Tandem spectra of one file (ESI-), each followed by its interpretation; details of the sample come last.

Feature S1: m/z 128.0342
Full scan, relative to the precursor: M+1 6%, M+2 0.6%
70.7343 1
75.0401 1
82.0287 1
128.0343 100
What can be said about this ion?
The ion is C5H6NO3-. This scan alone may not settle the call. Elutes at 215 s. CE 30.

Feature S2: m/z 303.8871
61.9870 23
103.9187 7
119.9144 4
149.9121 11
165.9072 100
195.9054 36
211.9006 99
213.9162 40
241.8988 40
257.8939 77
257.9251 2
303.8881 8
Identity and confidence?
Reads as inorganic or metal-containing ion. Estimated probability 0.80. Elutes at 206 s. CE 30.

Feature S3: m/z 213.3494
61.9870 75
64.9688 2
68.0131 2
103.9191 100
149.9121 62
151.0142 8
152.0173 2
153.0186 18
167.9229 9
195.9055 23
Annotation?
Reads as inorganic or metal-containing ion. Estimated probability 0.80. Elutes at 208 s. CE 30.

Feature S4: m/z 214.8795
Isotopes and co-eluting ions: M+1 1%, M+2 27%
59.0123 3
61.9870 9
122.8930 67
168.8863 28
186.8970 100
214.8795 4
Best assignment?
Reads as inorganic or metal-containing ion. Estimated probability 0.80. Elutes at 211 s. CE 30.

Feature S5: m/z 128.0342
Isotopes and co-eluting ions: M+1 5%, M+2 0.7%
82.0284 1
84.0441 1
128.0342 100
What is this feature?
The ion is C5H6NO3-. Class: Carboxylic acids and derivatives. Estimated probability 1.00. Elutes at 218 s. CE 30.
Peak formulas, by exact mass: 82.0284 C4H4NO- (CH2O2 lost); 84.0441 C4H6NO- (CO2 lost); 128.0342 C5H6NO3- precursor

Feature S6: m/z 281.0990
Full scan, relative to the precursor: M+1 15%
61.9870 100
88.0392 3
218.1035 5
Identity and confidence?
The ion is C9H17N2O8-. Estimated probability 0.96. Elutes at 203 s. CE 30.

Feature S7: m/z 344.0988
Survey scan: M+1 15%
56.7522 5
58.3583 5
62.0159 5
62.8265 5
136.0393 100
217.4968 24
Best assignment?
Tentative composition C14H18NO9-. This scan alone may not settle the call. Estimated probability 0.69. Elutes at 216 s. CE 30.
Peak formulas, by exact mass: 136.0393 C7H6NO2-
Ranked candidates for C13H17NO7 [M+HCOO]-: NC(=O)c1ccc(OC2OC(CO)C(O)C(O)C2O)cc1, p=0.14; anthraniloyl-O-glucose, Nc1ccccc1C(=O)OC1OC(CO)C(O)C(O)C1O, p=0.06; NC(=O)c1cccc(OC2OC(CO)C(O)C(O)C2O)c1, p=0.05; not listed, p=0.75

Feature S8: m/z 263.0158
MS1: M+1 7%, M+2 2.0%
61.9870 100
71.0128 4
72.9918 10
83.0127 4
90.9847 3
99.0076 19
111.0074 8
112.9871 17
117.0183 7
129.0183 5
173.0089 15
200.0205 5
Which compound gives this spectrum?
Tentative composition C7H7N2O9-. Estimated probability 0.70. Elutes at 211 s. CE 30.
Peak formulas, by exact mass: 71.0128 C3H3O2-; 72.9918 C2HO3-; 83.0127 C4H3O2-; 99.0076 C4H3O3-; 111.0074 C5H3O3-; 112.9871 C4HO4-; 117.0183 C4H5O4-; 129.0183 C5H5O4-

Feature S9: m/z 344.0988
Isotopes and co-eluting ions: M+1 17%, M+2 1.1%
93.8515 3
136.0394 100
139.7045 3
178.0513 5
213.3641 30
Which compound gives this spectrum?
Tentative composition C14H18NO9-. Estimated probability 0.50. Elutes at 228 s. CE 30.
Peak formulas, by exact mass: 136.0394 C7H6NO2-
Ranked candidates for C13H17NO7 [M+HCOO]-: NC(=O)c1ccc(OC2OC(CO)C(O)C(O)C2O)cc1, p=0.09; anthraniloyl-O-glucose, Nc1ccccc1C(=O)OC1OC(CO)C(O)C(O)C1O, p=0.07; NC(=O)c1cccc(OC2OC(CO)C(O)C(O)C2O)c1, p=0.06; not listed, p=0.78

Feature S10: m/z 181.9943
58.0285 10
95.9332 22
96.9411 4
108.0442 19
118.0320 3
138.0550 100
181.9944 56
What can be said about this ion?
Tentative composition C4H8NO3S2-. Much of the strong signal is not assigned to this ion. The spectrum may be mixed. Elutes at 209 s. CE 30.

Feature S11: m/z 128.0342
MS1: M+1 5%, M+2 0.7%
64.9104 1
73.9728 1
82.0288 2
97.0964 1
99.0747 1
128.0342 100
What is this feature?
The ion is C5H6NO3-. This scan alone may not settle the call. Elutes at 222 s. CE 30.

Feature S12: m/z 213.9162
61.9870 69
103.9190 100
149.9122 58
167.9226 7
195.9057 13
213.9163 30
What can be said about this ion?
Reads as inorganic or metal-containing ion. Estimated probability 0.80. Elutes at 203 s. CE 30.

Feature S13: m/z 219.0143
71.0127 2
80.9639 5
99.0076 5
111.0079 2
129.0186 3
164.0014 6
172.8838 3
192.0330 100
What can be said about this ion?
The ion is C7H7O8-. This scan alone may not settle the call. Much of the strong signal is not assigned to this ion. The spectrum may be mixed. Elutes at 229 s. CE 30.

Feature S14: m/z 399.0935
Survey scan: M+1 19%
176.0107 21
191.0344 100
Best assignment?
[M+HCOO]- of C16H18O9; a weak lead is Scopolin, COc1cc2ccc(=O)oc2cc1OC1OC(CO)C(O)C(O)C1O or something close to it. Estimated probability 0.57. Elutes at 222 s. CE 30.
Peak formulas, by exact mass: 191.0344 C10H7O4-
Ranked candidates for C16H18O9 [M+HCOO]-: Scopolin, COc1cc2ccc(=O)oc2cc1OC1OC(CO)C(O)C(O)C1O, p=0.57; Magnolioside, COc1cc2oc(=O)ccc2cc1OC1OC(CO)C(O)C(O)C1O, p=0.13; not listed, p=0.30

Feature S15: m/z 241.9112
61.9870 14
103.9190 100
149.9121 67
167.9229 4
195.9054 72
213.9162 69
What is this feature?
Reads as inorganic or metal-containing ion. Estimated probability 0.80. The spectrum may be mixed. Elutes at 204 s. CE 30.

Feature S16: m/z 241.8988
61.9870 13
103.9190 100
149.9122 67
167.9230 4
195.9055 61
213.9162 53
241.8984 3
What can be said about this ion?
Reads as inorganic or metal-containing ion. Estimated probability 0.80. Elutes at 203 s. CE 30.

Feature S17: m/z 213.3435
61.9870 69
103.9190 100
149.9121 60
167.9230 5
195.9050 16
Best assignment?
Reads as inorganic or metal-containing ion. Estimated probability 0.80. Elutes at 205 s. CE 30.

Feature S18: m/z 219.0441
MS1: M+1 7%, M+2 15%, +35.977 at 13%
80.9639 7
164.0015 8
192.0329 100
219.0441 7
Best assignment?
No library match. Candidate ion formulas, none certain: C7H11N2O4S- 0.84. The first would be C7H12N2O4S as [M-H]-. Under C7H11N2O4S-: fragment formulas: 192.0329 C6H10NO4S-, 164.0015 C4H6NO4S-, 80.9639 HO3S-. Elutes at 224 s. CE 30.

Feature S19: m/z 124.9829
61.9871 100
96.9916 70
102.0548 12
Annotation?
Reads as inorganic or metal-containing ion. This scan alone may not settle the call. Estimated probability 0.78. Elutes at 205 s. CE 30.

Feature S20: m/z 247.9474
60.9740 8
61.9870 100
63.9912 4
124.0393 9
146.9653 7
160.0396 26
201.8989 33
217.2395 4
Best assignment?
Reads as inorganic or metal-containing ion. Estimated probability 0.80. Elutes at 207 s. CE 30.

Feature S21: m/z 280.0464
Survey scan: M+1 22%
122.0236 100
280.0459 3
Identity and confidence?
Ion C12H10NO7-, likely [M-H]- of C12H11NO7; structure open. Class: Pyridines and derivatives. Estimated probability 0.83. Elutes at 223 s. CE 30.
Peak formulas, by exact mass: 122.0236 C6H4NO2-; 280.0459 C12H10NO7- precursor
Ranked candidates for C12H11NO7 [M-H]-: O=C1OC(C(O)COC(=O)c2cccnc2)C(O)=C1O, p=0.46; O=C1OC(C(O)CO)C(OC(=O)c2cccnc2)=C1O, p=0.24; not listed, p=0.30

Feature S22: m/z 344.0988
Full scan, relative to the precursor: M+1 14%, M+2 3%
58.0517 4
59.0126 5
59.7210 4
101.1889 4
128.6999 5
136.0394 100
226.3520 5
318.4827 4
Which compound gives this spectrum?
Tentative composition C14H18NO9-. Estimated probability 0.88. Elutes at 224 s. CE 30.
Peak formulas, by exact mass: 59.0126 C2H3O2-; 136.0394 C7H6NO2-
Ranked candidates for C13H17NO7 [M+HCOO]-: anthraniloyl-O-glucose, Nc1ccccc1C(=O)OC1OC(CO)C(O)C(O)C1O, p=0.30; NC(=O)c1ccc(OC2OC(CO)C(O)C(O)C2O)cc1, p=0.09; NC(=O)c1cccc(OC2OC(CO)C(O)C(O)C2O)c1, p=0.08; p-PAPA-Glc, Nc1ccc(C(=O)OC2OC(CO)C(O)C(O)C2O)cc1, p=0.05; not listed, p=0.48

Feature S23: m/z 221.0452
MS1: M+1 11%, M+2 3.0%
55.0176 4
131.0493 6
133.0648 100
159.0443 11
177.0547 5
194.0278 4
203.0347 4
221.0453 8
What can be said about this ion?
[M-H]- of C11H10O5, probably 2-Succinylbenzoate, O=C(O)CCC(=O)c1ccccc1C(=O)O. Estimated probability 0.74. Elutes at 219 s. CE 30.
Peak formulas, by exact mass: 131.0493 C9H7O- (C2H2O4 lost); 133.0648 C9H9O- (C2O4 lost); 159.0443 C10H7O2- (CH2O3 lost); 177.0547 C10H9O3- (CO2 lost); 221.0453 C11H9O5- precursor
Ranked candidates for C11H10O5 [M-H]-: 2-Succinylbenzoate, O=C(O)CCC(=O)c1ccccc1C(=O)O, p=0.74; not listed, p=0.26

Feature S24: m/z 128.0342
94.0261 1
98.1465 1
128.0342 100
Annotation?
The ion is C5H6NO3-. This scan alone may not settle the call. Elutes at 205 s. CE 30.

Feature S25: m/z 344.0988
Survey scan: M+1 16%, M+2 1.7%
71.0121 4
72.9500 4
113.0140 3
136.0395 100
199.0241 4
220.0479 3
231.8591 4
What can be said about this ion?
Tentative composition C14H18NO9-. Estimated probability 0.65. Elutes at 213 s. CE 30.
Peak formulas, by exact mass: 71.0121 C3H3O2-; 136.0395 C7H6NO2-; 199.0241 C8H7O6-
Ranked candidates for C13H17NO7 [M+HCOO]-: anthraniloyl-O-glucose, Nc1ccccc1C(=O)OC1OC(CO)C(O)C(O)C1O, p=0.17; NC(=O)c1ccc(OC2OC(CO)C(O)C(O)C2O)cc1, p=0.11; NC(=O)c1cccc(OC2OC(CO)C(O)C(O)C2O)c1, p=0.07; not listed, p=0.65

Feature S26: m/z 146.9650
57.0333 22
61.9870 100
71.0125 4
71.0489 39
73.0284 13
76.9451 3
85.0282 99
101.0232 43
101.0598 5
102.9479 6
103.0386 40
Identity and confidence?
Reads as inorganic or metal-containing ion. This scan alone may not settle the call. Estimated probability 0.75. The spectrum may be mixed. Elutes at 231 s. CE 30.

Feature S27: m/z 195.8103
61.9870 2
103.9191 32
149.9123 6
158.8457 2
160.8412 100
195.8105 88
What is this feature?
Reads as inorganic or metal-containing ion. This scan alone may not settle the call. Estimated probability 0.78. Elutes at 212 s. CE 30.

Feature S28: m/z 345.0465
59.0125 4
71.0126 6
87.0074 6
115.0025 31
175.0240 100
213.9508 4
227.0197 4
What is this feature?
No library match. Formula: undetermined. Fragments with one fitting formula: 115.0025 C4H3O4-, 87.0074 C3H3O3-, 71.0126 C3H3O2-. Elutes at 202 s. CE 30.

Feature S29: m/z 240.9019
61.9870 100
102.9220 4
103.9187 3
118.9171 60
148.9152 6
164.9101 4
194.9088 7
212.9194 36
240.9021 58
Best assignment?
Reads as inorganic or metal-containing ion. Estimated probability 0.80. Elutes at 205 s. CE 30.

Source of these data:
Organism: Arabidopsis thaliana
Mass spectrometer: Thermo Q Exactive HF hybrid Orbitrap
Sample: material: plant tissue; method: HILIC amide, negative mode
Data set: Arabidopsis Nit1 knockout metabolomics
